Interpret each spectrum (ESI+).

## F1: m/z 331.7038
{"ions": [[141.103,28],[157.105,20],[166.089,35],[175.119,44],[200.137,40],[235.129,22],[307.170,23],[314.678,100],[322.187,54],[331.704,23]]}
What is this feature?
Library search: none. No formula scored well. Losses from the precursor: NH3 to 314.678. tR 203 s.

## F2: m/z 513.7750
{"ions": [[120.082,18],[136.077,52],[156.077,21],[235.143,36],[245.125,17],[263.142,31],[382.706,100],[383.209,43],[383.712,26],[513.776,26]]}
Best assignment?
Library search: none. No formula scored well. Low-mass fragments fit 156.077 C6H10N3O2+, 136.077 C8H10NO+. Possible markers: 136.077 (tyrosine immonium). tR 207 s.

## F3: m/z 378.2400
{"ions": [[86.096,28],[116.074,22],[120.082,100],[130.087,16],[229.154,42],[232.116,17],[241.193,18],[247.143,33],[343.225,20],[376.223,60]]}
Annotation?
Composition C20H32N3O4+; not identified further. A better scan would help confirm this. tR 207 s.

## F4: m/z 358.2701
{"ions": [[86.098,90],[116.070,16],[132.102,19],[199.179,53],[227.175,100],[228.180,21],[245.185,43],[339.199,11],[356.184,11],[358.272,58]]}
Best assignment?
Tentative composition C18H36N3O4+. A better scan would help confirm this. tR 208 s.

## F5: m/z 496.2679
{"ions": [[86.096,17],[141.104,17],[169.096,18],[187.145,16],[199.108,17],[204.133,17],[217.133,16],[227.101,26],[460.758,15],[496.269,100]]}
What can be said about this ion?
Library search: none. No formula scored well. Low-mass fragments fit 86.096 C5H12N+. Possible markers: 86.096 (leucine or isoleucine immonium). tR 208 s.

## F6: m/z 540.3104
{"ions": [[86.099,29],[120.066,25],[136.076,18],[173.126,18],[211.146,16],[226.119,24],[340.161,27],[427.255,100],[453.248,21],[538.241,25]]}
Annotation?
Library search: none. No formula scored well. Low-mass fragments fit 136.076 C8H10NO+, 120.066 C4H10NO3+. Possible markers: 136.076 (tyrosine immonium). tR 208 s.

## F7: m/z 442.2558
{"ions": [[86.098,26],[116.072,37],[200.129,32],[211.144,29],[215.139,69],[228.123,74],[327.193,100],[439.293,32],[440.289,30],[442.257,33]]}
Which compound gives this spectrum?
Tentatively COC(=O)CCC(=O)NC(CC(C)C)C(=O)NC(C(=O)N1CCCC1C(=O)O)C(C)C or a related isomer (C21H35N3O7, [M+H]+). tR 212 s.
Assigned peaks: 116.072 C5H10NO2+; 200.129 C10H18NO3+; 211.144 C11H19N2O2+; 228.123 C11H18NO4+; 327.193 C16H27N2O5+; 442.257 precursor
Structure candidates for C21H35N3O7 [M+H]+, most likely first: 0.11 COC(=O)CCC(=O)NC(CC(C)C)C(=O)NC(C(=O)N1CCCC1C(=O)O)C(C)C; 0.03 CC(C)CC(NC(=O)CCCC(=O)O)C(=O)NC(C(=O)N1CCCC1C(=O)O)C(C)C (in silico); 0.86 something else

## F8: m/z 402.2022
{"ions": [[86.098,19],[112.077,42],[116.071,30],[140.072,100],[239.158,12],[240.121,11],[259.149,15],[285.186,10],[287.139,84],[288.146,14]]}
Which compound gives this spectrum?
Ion C21H28N3O5+, likely [M+H]+ of C21H27N3O5; structure open. tR 212 s.

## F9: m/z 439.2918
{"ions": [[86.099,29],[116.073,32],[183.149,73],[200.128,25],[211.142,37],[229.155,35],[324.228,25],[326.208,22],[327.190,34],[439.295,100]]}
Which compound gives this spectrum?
Composition C22H39N4O5+; not identified further. A better scan would help confirm this. tR 213 s.

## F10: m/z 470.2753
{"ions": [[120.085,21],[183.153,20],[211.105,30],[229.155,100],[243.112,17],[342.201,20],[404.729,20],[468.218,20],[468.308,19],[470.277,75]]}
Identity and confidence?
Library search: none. No formula scored well. tR 213 s.

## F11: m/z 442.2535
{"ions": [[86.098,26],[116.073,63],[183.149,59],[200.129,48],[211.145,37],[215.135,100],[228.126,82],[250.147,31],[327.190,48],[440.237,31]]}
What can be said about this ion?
Composition C21H36N3O7+; not identified further. A better scan would help confirm this. tR 215 s.

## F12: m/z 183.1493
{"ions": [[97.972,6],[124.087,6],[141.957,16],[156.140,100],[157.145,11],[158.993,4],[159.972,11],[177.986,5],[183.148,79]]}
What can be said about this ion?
Ion C10H19N2O+, likely [M+H]+ of C10H18N2O; structure open. A better scan would help confirm this. tR 215 s.
Assigned peaks: 156.140 C9H18NO+; 183.148 precursor

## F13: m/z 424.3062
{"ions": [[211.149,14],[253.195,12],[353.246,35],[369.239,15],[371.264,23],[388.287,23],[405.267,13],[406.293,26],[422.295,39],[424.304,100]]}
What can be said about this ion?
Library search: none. No formula scored well. Losses from the precursor: 2 H2O to 388.287. tR 220 s.

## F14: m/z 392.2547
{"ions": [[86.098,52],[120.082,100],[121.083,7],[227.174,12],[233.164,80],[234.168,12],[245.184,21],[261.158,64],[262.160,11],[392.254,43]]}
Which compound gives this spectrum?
Composition C21H34N3O4+; not identified further. A better scan would help confirm this. tR 223 s.

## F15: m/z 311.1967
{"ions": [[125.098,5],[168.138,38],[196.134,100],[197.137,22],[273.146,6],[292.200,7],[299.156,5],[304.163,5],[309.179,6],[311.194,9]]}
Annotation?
Ion C16H27N2O4+, likely [M+H]+ of C16H26N2O4; structure open. tR 223 s.
Assigned peaks: 168.138 C10H18NO+; 196.134 C11H18NO2+
Structure candidates for C16H26N2O4 [M+H]+, most likely first: 0.07 C=CCC(NC(=O)C1CCCN1C(=O)CCCCC)C(=O)O; 0.05 CCCC1CC(=O)N(C(CC)C(=O)N2CCCC2C(=O)O)C1 (in silico); 0.88 something else

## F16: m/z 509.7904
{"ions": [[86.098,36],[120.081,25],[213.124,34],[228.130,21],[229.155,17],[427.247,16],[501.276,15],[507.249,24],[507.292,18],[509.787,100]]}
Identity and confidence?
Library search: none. No formula scored well. Low-mass fragments fit 120.081 C8H10N+. Possible markers: 120.081 (phenylalanine immonium). tR 223 s.

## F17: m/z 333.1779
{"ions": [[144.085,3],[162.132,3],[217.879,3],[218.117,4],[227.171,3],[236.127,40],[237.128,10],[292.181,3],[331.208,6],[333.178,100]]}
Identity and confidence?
Tentative composition C16H26N2NaO4+. tR 224 s.
Assigned peaks: 236.127 C11H19NNaO3+; 333.178 precursor

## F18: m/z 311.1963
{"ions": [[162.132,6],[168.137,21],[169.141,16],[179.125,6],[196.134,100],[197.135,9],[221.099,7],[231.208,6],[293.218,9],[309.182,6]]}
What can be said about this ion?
Ion C16H27N2O4+, likely [M+H]+ of C16H26N2O4; structure open. tR 226 s.
Assigned peaks: 196.134 C11H18NO2+

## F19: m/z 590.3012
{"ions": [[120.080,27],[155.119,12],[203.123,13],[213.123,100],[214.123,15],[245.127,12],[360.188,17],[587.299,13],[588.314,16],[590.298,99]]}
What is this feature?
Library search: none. No formula scored well. tR 227 s.

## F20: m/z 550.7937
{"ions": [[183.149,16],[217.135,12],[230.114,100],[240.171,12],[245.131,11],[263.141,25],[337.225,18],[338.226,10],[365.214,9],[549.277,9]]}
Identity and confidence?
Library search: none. No formula scored well. tR 228 s.

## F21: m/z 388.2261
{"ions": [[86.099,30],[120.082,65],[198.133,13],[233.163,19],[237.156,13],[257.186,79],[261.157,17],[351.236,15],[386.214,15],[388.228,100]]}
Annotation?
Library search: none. No formula scored well. tR 229 s.

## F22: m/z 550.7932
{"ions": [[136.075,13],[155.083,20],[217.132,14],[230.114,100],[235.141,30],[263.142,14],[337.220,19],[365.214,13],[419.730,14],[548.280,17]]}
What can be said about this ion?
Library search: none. No formula scored well. tR 229 s.

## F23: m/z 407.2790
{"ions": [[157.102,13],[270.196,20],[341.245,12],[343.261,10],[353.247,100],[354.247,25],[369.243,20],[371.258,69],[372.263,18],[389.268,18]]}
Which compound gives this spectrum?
Composition C24H39O5+; not identified further. A better scan would help confirm this. tR 232 s.
Assigned peaks: 157.102 C12H13+; 353.247 C24H33O2+; 371.258 C24H35O3+

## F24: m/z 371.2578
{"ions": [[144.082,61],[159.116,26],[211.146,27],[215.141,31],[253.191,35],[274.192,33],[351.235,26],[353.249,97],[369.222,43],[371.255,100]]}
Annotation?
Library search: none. No formula scored well. Losses from the precursor: H2O to 353.249. Low-mass fragments fit 144.082 C10H10N+. tR 232 s.

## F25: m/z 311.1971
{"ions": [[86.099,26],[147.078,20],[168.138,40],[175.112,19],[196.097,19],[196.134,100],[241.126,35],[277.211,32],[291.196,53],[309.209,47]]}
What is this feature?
Tentative composition C16H27N2O4+. A better scan would help confirm this. Much of the strong signal is not assigned to this ion. tR 232 s.

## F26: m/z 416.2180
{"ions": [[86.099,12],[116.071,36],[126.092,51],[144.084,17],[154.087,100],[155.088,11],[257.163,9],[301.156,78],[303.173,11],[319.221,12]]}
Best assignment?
Tentative composition C22H30N3O5+. tR 232 s.
Assigned peaks: 116.071 C5H10NO2+; 126.092 C7H12NO+; 154.087 C8H12NO2+; 301.156 C17H21N2O3+; 303.173 C17H23N2O3+

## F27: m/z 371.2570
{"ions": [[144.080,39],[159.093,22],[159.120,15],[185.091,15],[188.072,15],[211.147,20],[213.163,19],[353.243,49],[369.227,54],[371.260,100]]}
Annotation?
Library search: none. No formula scored well. Low-mass fragments fit 159.093 C10H11N2+. Possible markers: 159.093 (tryptophan immonium). tR 233 s.

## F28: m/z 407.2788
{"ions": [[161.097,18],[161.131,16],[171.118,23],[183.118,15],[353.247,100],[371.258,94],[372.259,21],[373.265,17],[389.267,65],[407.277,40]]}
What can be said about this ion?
Composition C24H39O5+; not identified further. tR 234 s.

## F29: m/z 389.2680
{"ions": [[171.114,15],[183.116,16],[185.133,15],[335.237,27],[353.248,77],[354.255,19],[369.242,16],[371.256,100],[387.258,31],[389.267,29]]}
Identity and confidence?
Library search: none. No formula scored well. Losses from the precursor: 2 H2O to 353.248, 3 H2O to 335.237. tR 234 s.

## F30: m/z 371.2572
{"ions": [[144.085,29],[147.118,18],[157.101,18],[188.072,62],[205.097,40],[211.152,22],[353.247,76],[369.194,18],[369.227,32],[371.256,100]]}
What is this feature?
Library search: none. No formula scored well. Low-mass fragments fit 157.101 C12H13+, 147.118 C11H15+. tR 234 s.

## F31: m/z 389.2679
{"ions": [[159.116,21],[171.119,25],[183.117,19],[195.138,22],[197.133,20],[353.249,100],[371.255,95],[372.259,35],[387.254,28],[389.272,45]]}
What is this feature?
Composition C24H37O4+; not identified further. tR 235 s.

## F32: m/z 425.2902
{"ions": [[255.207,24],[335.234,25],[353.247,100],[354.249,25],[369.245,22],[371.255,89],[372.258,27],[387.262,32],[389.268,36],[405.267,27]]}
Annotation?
Composition C24H41O6+; not identified further. tR 235 s.

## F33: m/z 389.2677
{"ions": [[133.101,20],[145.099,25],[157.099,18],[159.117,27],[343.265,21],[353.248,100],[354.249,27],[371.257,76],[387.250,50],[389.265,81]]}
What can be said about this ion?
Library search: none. No formula scored well. Losses from the precursor: 2 H2O to 353.248. Low-mass fragments fit 159.117 C12H15+. tR 236 s.

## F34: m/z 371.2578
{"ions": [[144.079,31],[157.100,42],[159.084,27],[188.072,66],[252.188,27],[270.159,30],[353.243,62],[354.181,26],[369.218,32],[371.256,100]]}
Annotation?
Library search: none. No formula scored well. tR 236 s.

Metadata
Organism: Mus musculus
Instrument: maXis
Preparation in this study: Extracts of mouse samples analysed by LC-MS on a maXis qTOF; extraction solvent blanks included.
Genotype: wild type
Model: STAM
Dataset: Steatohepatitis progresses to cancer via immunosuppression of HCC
